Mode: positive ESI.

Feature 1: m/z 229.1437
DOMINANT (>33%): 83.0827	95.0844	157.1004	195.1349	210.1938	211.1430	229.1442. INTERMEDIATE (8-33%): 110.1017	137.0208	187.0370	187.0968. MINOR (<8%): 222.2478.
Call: Ion formula probably C12H21O4+. This spectrum alone may not be enough to confirm it. Eluted at 4.5 min.

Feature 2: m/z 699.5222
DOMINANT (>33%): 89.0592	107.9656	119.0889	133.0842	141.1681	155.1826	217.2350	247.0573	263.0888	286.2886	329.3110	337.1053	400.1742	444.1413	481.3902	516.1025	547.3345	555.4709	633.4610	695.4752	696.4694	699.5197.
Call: Ion formula probably C36H75O12+. This ion alone may not settle the call. Much of the strong signal is not assigned to this ion. Eluted at 7.5 min.

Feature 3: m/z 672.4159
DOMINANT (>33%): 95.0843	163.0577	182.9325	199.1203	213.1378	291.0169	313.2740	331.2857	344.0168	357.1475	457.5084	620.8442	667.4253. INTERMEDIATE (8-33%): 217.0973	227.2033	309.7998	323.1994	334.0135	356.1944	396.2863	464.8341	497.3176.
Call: Ion formula probably C31H62NO14+. Eluted at 6.0 min.
Assigned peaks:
  95.0843: C7H11+
  291.0169: C6H11O13+
  313.2740: C19H37O3+
  323.1994: C22H27O2+
  331.2857: C19H39O4+
  356.1944: C14H30NO9+
  357.1475: C24H21O3+

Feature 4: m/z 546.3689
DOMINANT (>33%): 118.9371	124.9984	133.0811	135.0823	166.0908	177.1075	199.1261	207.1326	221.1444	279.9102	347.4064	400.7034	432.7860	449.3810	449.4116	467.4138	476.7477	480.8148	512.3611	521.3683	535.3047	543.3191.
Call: Ion formula probably C25H56NO9S+. A better scan would help confirm this. Eluted at 7.7 min.

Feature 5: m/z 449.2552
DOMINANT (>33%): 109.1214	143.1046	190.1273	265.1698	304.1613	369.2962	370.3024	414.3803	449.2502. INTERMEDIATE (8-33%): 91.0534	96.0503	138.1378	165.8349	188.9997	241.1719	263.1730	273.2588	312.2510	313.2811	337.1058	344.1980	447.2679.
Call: Ion formula C20H42NaO7S+; adduct and structure open. A better scan would help confirm this. Much of the strong signal is not assigned to this ion. Eluted at 7.1 min.

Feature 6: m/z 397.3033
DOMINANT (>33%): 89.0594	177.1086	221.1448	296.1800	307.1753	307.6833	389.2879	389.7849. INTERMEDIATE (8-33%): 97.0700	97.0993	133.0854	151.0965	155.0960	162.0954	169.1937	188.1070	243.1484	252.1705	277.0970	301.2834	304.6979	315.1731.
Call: Low-mass fragments fit 169.1937 C12H25+, 89.0594 C4H9O2+. Eluted at 6.8 min.

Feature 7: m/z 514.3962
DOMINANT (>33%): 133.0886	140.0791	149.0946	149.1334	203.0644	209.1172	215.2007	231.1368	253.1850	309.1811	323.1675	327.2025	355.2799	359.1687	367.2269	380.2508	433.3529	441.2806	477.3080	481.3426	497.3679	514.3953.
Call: Ion formula probably C25H56NO9+. A better scan would help confirm this. Much of the strong signal is not assigned to this ion. Eluted at 5.8 min.

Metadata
Organism or sample type: Homo sapiens
Instrument: maXis
Material: skin swab, Foot
Treatment: personal products resumed
Method: C18 positive ESI, maXis Q-TOF
Clinical group: healthy
Time: week 9
Title: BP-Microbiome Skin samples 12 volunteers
